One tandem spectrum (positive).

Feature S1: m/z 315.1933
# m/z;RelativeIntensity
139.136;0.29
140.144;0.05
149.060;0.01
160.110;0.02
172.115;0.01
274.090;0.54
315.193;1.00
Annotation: The ion is C18H28NaO3+. Another ion of the same compound would help confirm this. RT 842 s.

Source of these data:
Source: Solanum
MS platform: Q Exactive Plus
Preparation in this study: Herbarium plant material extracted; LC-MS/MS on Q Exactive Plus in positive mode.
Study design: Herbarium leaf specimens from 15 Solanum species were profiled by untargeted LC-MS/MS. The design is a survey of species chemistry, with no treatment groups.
Run details: method: positive mode, Q Exactive Plus; material: herbarium plant specimen
Project: RFA Herbarium Solanum samples 2018
